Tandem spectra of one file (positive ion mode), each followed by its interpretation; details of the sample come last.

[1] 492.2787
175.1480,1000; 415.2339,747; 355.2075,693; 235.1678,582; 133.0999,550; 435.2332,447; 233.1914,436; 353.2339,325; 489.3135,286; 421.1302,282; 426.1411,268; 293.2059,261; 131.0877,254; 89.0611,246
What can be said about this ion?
Composition C23H42NO10+; not identified further. A better scan would help confirm this. Retention time: 5.3 min.

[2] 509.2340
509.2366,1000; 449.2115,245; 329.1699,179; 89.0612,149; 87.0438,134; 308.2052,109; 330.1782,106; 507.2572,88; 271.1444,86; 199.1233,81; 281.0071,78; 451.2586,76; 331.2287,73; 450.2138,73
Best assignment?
Tentative composition C24H38NaO10+. A better scan would help confirm this. Retention time: 5.3 min.

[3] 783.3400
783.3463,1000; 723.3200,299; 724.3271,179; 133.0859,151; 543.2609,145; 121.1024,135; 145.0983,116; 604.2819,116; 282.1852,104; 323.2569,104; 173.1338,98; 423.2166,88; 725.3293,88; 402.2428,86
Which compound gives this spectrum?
Losses from the precursor: C2H4O2 to 723.3200. Low-mass fragments fit 133.0859 C6H13O3+. Retention time: 5.4 min.

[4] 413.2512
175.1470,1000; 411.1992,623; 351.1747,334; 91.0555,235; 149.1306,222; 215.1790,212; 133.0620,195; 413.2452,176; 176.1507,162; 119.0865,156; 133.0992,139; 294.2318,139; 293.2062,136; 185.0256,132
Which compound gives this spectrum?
Tentative composition C22H37O7+. A better scan would help confirm this. Much of the strong signal is not assigned to this ion. Retention time: 5.4 min.

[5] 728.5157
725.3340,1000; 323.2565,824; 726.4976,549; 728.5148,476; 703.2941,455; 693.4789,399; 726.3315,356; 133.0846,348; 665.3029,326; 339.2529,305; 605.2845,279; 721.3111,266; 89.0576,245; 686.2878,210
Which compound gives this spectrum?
Tentative composition C36H74NO13+. The call may need more than this one scan. Much of the strong signal is not assigned to this ion. Retention time: 5.4 min.

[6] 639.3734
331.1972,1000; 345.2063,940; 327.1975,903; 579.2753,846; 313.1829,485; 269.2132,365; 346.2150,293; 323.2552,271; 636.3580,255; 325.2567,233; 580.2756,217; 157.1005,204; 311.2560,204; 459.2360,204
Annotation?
Tentative composition C34H55O11+. Retention time: 5.4 min.

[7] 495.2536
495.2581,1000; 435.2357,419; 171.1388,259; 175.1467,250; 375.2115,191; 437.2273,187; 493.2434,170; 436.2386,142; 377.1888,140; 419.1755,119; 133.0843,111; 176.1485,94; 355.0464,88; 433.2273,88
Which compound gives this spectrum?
Tentative composition C24H40NaO9+. A better scan would help confirm this. Retention time: 5.4 min.

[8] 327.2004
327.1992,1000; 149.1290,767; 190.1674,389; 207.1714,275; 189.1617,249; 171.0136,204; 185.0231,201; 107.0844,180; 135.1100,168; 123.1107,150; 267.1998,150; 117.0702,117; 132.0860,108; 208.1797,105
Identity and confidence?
Tentative composition C18H31O3S+. A better scan would help confirm this. Much of the strong signal is not assigned to this ion. Retention time: 5.4 min.

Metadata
Source: Homo sapiens
Instrument: maXis
Study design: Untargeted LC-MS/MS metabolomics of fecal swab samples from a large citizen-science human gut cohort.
Material: feces
Clinical group: healthy
Extract: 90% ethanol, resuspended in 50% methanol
Project: AmericanGut3K dataset
Repository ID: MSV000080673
